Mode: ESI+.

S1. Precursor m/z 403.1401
[81.0693,60] [C6H9+],[97.0652,129] [C6H9O+],[101.0621,50],[107.0857,90] [C8H11+],[109.0677,56],[109.1000,62],[121.1003,60],[123.0400,73],[123.0802,175],[125.0952,66],[129.0547,46] [C6H9O3+],[130.0674,55],[137.0575,45],[147.0548,529] [C8H7N2O+],[148.0562,45],[149.0974,123],[151.1458,52],[153.0928,51],[169.0772,57],[171.0535,198] [C7H9NO4+•],[171.0991,54],[175.0871,51] [C10H11N2O+],[179.1053,57],[183.0908,127] [C12H11N2+],[184.0741,50],[185.0757,49],[199.0499,999] [C11H7N2O2+],[200.0509,81],[203.0794,103],[211.0873,654] [C13H11N2O+],[229.1013,64] [C18H13+],[237.1061,51],[239.0820,188] [C14H11N2O2+],[240.0850,75],[255.1197,65],[403.1414,888] [C22H19N4O4+ precursor]
Assignment: C22H19N4O4+; most likely C22H18N4O4 as [M+H]+. No structure assigned. It comes off at 215 s.
Possible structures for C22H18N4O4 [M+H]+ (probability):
  chaetominine, CC1C(=O)N2c3ccccc3C3(O)CC(n4cnc5ccccc5c4=O)C(=O)N1C23: 0.40
  Tryptoquivaline F, CC1NC2N(C1=O)c1ccccc1C21CC(n2cnc3ccccc3c2=O)C(=O)O1: 0.12
  other: 0.48

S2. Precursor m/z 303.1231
[103.0559,34],[123.0784,31],[159.0438,378] [C10H7O2+],[160.0483,42],[177.0548,288] [C10H9O3+],[195.0649,60] [C10H11O4+ (piece *c1c(O)c2c(c(C)c1OC)COC2=O)],[207.0654,999] [C11H11O4+ (piece *Cc1c(O)c2c(c(C)c1OC)COC2=O)],[208.0698,110],[285.1143,31]
Assignment: [M+H-H2O]+ of C17H20O6, probably mycophenolic acid, COc1c(C)c2c(c(O)c1CC=C(C)CCC(=O)O)C(=O)OC2. Likely class: Isocoumarans. It comes off at 239 s.
Possible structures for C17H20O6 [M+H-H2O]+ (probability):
  mycophenolic acid, COc1c(C)c2c(c(O)c1CC=C(C)CCC(=O)O)C(=O)OC2: 0.87
  COc1c(C)c2c(c(O)c1CC=C(C)CCC(=O)O)CC(=O)O2: 0.03
  other: 0.10

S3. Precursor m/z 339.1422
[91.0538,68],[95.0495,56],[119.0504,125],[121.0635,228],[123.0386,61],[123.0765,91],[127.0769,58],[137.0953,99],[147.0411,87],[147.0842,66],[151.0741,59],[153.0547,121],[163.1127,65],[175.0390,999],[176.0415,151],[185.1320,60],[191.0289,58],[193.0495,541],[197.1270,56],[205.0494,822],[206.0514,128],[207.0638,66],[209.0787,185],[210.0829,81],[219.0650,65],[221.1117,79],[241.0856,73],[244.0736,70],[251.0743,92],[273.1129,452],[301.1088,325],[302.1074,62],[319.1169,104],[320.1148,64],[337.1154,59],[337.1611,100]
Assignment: Fragments with one fitting formula: 153.0547 C8H9O3+, 95.0495 C6H7O+, 91.0538 C7H7+. It comes off at 221 s.

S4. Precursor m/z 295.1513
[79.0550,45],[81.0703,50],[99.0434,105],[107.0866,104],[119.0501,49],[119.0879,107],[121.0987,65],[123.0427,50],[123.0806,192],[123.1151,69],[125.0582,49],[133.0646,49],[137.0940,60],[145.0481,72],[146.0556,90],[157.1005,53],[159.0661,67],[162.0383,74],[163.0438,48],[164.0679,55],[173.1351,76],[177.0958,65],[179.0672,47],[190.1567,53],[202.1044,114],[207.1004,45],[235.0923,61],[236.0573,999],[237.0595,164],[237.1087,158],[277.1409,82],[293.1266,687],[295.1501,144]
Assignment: Best ion formula, uncertain: C12H19N6O3+. The call may need more than this one scan. Much of the strong signal is not assigned to this ion. It comes off at 186 s.

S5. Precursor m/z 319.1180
[95.0468,58],[101.0616,61],[107.0490,96] [C7H7O+],[109.0640,82] [C7H9O+],[111.0454,112],[121.1007,57] [C9H13+],[122.0347,67],[123.0823,107],[123.1162,52] [C9H15+],[125.0588,56] [C7H9O2+],[135.0815,56],[137.0944,56],[138.0328,70],[139.0727,177],[143.0838,65],[161.1002,57],[163.0696,55],[165.0548,519] [C9H9O3+],[166.0282,59],[175.1100,107],[177.1325,55],[181.0490,999] [C9H9O4+],[182.0500,107],[192.0804,64],[218.0523,53],[219.0636,95],[223.0913,88],[236.0732,61],[247.0596,50] [C13H11O5+],[251.0910,333] [C13H15O5+],[252.1062,96],[259.0959,72] [C15H15O4+],[301.1403,57]
Assignment: Tentatively Dechlorogriseofulvin, COC1=CC(=O)CC(C)C12Oc1cc(OC)cc(OC)c1C2=O (C17H18O6, [M+H]+). Likely class: Benzofurans. It comes off at 229 s.
Possible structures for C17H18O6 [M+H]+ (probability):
  Dechlorogriseofulvin, COC1=CC(=O)CC(C)C12Oc1cc(OC)cc(OC)c1C2=O: 0.51
  COC1=CC(=O)C2(Oc3cc(OC)cc(OC)c3C2=O)C(C)C1: 0.12
  other: 0.37

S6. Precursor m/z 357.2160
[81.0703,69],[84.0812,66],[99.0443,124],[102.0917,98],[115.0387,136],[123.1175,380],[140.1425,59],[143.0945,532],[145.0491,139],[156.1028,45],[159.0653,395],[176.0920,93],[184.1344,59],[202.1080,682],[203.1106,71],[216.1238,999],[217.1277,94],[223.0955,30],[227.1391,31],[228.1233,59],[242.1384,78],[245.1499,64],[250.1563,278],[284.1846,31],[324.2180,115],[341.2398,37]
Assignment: Reads as magnesium adduct ion (MgC17H34N2O2Cl+). It comes off at 177 s.

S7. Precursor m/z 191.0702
[77.0401,31],[91.0567,24],[95.0486,93] [C6H7O+],[96.0541,15],[100.9449,19],[105.0169,23],[105.0463,66],[107.0479,64],[107.0845,30],[110.0350,17],[115.0544,23] [C9H7+],[116.0556,15],[117.0696,15],[119.0555,21],[121.0644,32] [C8H9O+],[123.0858,23],[125.0590,84] [C7H9O2+],[135.0795,32] [C9H11O+],[147.0860,14],[149.0585,22],[150.0233,18],[151.0385,383] [C8H7O3+],[163.0740,32],[176.0481,87],[177.0578,15],[181.0514,16],[191.0705,999] [C11H11O3+ precursor]
Assignment: Best ion formula, uncertain: C11H11O3+. A better scan would help confirm this. It comes off at 195 s.
Possible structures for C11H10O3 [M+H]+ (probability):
  7-Hydroxy-3,5-dimethyl-1H-isochromen-1-one, Cc1cc2c(C)cc(O)cc2c(=O)o1: 0.10
  4-methoxy-6-methylindene-1,3-dione, COc1cc(C)cc2c1C(=O)CC2=O: 0.03
  other: 0.87

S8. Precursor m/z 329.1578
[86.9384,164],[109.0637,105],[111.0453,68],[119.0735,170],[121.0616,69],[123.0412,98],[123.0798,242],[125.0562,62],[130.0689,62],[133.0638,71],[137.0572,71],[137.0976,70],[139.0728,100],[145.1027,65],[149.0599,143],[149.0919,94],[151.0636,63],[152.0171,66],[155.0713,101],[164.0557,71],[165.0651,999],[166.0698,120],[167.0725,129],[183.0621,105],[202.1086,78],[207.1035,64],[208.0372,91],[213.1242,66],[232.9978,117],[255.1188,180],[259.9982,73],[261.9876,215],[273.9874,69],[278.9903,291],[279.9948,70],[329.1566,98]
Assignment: Fragments with one fitting formula: 149.0919 C5H13N2O3+. It comes off at 187 s.

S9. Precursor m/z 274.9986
[82.9458,167] [CHCl2+],[84.9407,48],[91.0541,56] [C7H7+],[115.0553,61],[117.0576,98],[118.0641,180] [C8H8N+],[119.0728,539] [C8H9N+•],[145.0517,126] [C9H7NO+•],[146.0599,37],[148.0637,48],[151.0635,38],[164.0266,290] [C9H7ClN+],[165.0658,999] [C8H9N2O2+],[166.0220,61],[166.0692,116],[227.9971,112],[229.0057,58],[229.9961,44],[257.9971,247],[259.0007,31],[259.9933,138]
Assignment: Best ion formula, uncertain: C10H9Cl2N2O3+. It comes off at 189 s.
Possible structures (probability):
  2,2-dichloro-N-[2-hydroxy-2-(4-nitrophenyl)ethyl]acetamide, O=C(NCC(O)c1ccc([N+](=O)[O-])cc1)C(Cl)Cl as [M+H-H2O]+: 0.30
  O=C(C(Cl)Cl)N1CCc2cc([N+](=O)[O-])ccc21 as [M+H]+ (in silico): 0.03
  other: 0.67

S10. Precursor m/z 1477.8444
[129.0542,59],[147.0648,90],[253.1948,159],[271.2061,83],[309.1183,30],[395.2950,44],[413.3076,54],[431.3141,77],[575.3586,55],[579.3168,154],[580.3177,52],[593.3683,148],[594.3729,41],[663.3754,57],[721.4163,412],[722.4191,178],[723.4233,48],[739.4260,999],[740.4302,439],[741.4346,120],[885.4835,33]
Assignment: Ion formula C78H125O26+; adduct and structure open. Another ion of the same compound would help confirm this. Much of the strong signal is not assigned to this ion. It comes off at 228 s.

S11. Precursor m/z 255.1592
[152.0618,264],[165.0701,259],[166.0765,140],[167.0851,999] [C13H11+],[168.0887,119]
Assignment: Best ion formula, uncertain: C14H23O4+. A better scan would help confirm this. It comes off at 202 s.

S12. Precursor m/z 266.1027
[81.0713,196],[97.0648,390] [C6H9O+],[99.0450,321],[105.0710,322],[109.0653,400] [C7H9O+],[121.1019,186] [C9H13+],[123.0431,299],[123.0791,312],[126.0177,519] [C5H4NO3+],[133.0636,218],[136.0484,145],[139.0399,166],[153.0191,735] [C7H5O4+],[153.0542,772] [C8H9O3+],[154.0508,179] [C7H8NO3+],[163.9974,430],[164.0327,240],[167.0346,194] [C8H7O4+],[168.0300,173] [C7H6NO4+],[169.0378,173] [C7H7NO4+•],[169.0852,164] [C9H13O3+],[178.0513,142],[179.0318,282],[180.0283,300] [C8H6NO4+],[182.0074,512] [C7H4NO5+],[192.0300,149] [C9H6NO4+],[194.0435,202],[195.1035,468],[196.0623,184],[206.0801,277],[208.0228,162],[211.0956,400] [C11H15O4+],[224.0558,234] [C10H10NO5+],[238.1077,444] [C12H16NO4+],[264.2320,155],[266.1029,999] [C13H16NO5+ precursor]
Assignment: Best ion formula, uncertain: C13H16NO5+. It comes off at 200 s.

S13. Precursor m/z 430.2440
[81.0700,48] [C6H9+],[99.0440,69] [C5H7O2+],[102.0912,70] [C5H12NO+],[115.0391,147] [C5H7O3+ (piece *C(=O)CCC(=O)OC)],[123.1166,154] [C9H15+],[159.0655,335] [C7H11O4+ (piece *CCOC(=O)CCC(=O)OC)],[176.0911,37],[216.1232,999] [C10H18NO4+],[217.1270,134],[242.1396,67] [C12H20NO4+],[430.2448,74] [C21H36NO8+ precursor]
Assignment: [M+H]+ of C21H35NO8, probably COC(=O)CCC(=O)OCCN1C(C)(C)CC(OC(=O)CCC(=O)OC)CC1(C)C. Likely class: Carboxylic acids and derivatives. It comes off at 179 s.
Possible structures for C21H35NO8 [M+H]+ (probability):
  COC(=O)CCC(=O)OCCN1C(C)(C)CC(OC(=O)CCC(=O)OC)CC1(C)C: 0.78
  other: 0.22

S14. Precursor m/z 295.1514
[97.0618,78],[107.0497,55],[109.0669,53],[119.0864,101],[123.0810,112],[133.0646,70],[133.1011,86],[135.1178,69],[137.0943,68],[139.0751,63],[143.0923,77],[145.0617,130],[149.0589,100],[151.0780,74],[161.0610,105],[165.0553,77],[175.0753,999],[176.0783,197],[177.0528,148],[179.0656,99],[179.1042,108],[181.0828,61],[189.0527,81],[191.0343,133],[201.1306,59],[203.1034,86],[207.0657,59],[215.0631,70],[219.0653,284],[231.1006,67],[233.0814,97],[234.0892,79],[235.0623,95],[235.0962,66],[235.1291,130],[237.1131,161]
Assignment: Neutral losses: C2H4O2 to 235.1291. Fragments with one fitting formula: 143.0923 C5H11N4O+, 133.1011 C10H13+. It comes off at 214 s.

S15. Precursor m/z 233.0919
[80.0509,113],[91.0555,41],[105.0712,74],[109.1045,50],[115.0758,51],[117.0539,56] [C5H9O3+],[121.0762,251] [C7H9N2+],[121.1012,45] [C9H13+],[128.0663,75],[135.0787,41],[139.0863,106],[144.0492,55],[146.0609,103] [C9H8NO+],[146.0829,169] [C9H10N2+•],[159.0919,999] [C10H11N2+],[160.0804,44],[160.0996,133] [C10H12N2+•],[161.0624,48],[171.0851,51],[177.0671,46],[178.0504,64] [C9H8NO3+],[187.0868,195] [C11H11N2O+],[189.1048,40],[215.0815,160] [C12H11N2O2+],[233.0931,166] [C12H13N2O3+ precursor]
Assignment: C12H13N2O3+; most likely C12H12N2O3 as [M+H]+. No structure assigned. It comes off at 177 s.

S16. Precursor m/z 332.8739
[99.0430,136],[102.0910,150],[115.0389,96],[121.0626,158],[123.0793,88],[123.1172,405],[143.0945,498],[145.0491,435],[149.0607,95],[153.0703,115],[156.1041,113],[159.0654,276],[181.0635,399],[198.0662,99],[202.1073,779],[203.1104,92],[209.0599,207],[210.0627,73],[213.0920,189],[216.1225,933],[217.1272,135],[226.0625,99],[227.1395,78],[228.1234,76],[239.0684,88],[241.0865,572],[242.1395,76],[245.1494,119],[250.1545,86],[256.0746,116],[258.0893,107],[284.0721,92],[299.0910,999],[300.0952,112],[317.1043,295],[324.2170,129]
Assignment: Fragments with one fitting formula: 123.1172 C9H15+, 115.0389 C5H7O3+, 102.0910 C5H12NO+. It comes off at 176 s.

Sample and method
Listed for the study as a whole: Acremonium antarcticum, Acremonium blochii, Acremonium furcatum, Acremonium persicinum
MS platform: impact HD
Preparation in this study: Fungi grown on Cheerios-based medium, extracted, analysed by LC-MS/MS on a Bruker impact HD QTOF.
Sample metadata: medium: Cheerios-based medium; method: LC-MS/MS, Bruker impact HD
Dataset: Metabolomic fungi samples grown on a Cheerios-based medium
